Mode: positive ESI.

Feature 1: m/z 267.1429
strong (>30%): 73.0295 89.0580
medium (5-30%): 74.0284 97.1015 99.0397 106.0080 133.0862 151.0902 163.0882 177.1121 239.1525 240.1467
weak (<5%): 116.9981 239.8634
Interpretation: The ion is C11H23O7+. Another ion of the same compound would help confirm this.

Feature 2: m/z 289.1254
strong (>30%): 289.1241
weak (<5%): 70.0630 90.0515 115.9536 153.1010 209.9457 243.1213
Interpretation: The ion is C11H22NaO7+. Another ion of the same compound would help confirm this.

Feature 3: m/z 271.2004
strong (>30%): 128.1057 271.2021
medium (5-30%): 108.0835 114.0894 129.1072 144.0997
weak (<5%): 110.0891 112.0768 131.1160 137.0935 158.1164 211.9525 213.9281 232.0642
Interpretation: Candidate ion formulas, none certain: C14H27N2O3+, score 0.48.

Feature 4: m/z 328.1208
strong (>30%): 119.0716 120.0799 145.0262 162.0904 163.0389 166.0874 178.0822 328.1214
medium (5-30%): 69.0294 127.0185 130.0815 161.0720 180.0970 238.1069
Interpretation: Small ions: 120.0799 C8H10N+. Often a marker: 120.0799 (phenylalanine immonium); isomers are possible.

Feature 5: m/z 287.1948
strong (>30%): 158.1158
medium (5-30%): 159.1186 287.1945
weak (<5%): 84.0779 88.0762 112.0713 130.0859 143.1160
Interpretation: Tentative composition C14H27N2O4+.
Peak formulas, by exact mass: 287.1945 C14H27N2O4+ precursor | 158.1158 C8H16NO2+

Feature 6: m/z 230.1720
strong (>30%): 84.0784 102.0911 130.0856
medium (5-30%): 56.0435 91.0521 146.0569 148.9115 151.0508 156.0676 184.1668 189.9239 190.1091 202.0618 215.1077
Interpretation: Unassigned.

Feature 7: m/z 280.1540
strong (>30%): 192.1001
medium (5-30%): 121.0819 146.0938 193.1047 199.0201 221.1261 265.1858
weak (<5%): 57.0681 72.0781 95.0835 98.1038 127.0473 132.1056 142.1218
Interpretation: Tentative composition C15H22NO4+.
Peak formulas, by exact mass: 192.1001 C11H14NO2+ loss of C4H8O2

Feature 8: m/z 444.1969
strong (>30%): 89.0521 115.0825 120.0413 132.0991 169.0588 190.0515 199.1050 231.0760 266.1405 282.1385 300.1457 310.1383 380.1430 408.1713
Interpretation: Precursor loses 2 H2O to 408.1713. Small ions: 169.0588 C7H9N2O3+.

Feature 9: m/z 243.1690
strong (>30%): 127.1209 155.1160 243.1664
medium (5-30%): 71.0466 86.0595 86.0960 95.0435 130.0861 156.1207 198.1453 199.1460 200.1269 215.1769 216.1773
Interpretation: C12H23N2O3+; most likely C12H22N2O3 as [M+H]+. No structure assigned. Likely class: Carboxylic acids and derivatives.
Peak formulas, by exact mass: 243.1664 C12H23N2O3+ precursor | 200.1269 C10H18NO3+ loss of C2H5N | 155.1160 C8H15N2O+ loss of C4H8O2 | 127.1209 C7H15N2+ | 86.0960 C5H12N+ | 86.0595 C4H8NO+

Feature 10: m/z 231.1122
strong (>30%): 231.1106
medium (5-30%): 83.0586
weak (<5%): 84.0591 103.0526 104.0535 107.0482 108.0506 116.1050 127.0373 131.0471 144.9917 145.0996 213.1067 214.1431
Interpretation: C13H15N2O2+; most likely C13H14N2O2 as [M+H]+. No structure assigned.
Possible structures for C13H14N2O2 [M+H]+ (probability): 2-(4-methylimidazol-1-yl)-3-phenylpropanoic acid, Cc1cn(C(Cc2ccccc2)C(=O)O)cn1, p=0.41 | 2-(5-methylimidazol-1-yl)-3-phenylpropanoic acid, Cc1cncn1C(Cc1ccccc1)C(=O)O, p=0.11 | 2-(2-methylimidazol-1-yl)-3-phenylpropanoic acid, Cc1nccn1C(Cc1ccccc1)C(=O)O, p=0.07 | other, p=0.41
Peak formulas, by exact mass: 231.1106 C13H15N2O2+ precursor | 145.0996 C11H13+ loss of C2H2N2O2 | 131.0471 C9H7O+ | 107.0482 C7H7O+ | 103.0526 C8H7+ | 83.0586 C4H7N2+

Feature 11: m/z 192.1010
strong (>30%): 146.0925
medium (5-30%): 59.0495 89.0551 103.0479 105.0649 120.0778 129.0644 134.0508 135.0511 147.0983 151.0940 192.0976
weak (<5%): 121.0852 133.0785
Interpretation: Tentative composition C11H14NO2+. The call may need more than this one scan.

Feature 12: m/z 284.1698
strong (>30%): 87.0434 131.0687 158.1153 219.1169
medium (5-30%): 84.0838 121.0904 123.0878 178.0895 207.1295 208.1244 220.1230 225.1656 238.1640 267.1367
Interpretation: Precursor loses CH2O2 to 238.1640.

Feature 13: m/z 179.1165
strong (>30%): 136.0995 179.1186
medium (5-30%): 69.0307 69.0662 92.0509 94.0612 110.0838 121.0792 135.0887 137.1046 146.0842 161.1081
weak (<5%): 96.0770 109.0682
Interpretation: Tentative composition C10H15N2O+. The call may need more than this one scan.

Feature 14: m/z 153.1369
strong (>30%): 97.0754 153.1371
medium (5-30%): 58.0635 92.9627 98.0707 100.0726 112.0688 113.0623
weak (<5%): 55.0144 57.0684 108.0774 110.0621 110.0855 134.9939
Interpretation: Tentative composition C9H17N2+. The call may need more than this one scan.

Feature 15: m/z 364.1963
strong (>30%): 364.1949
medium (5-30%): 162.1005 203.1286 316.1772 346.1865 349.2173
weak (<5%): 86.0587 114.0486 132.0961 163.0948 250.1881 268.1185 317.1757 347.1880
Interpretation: Small ions: 162.1005 C9H12N3+, 86.0587 C4H8NO+.
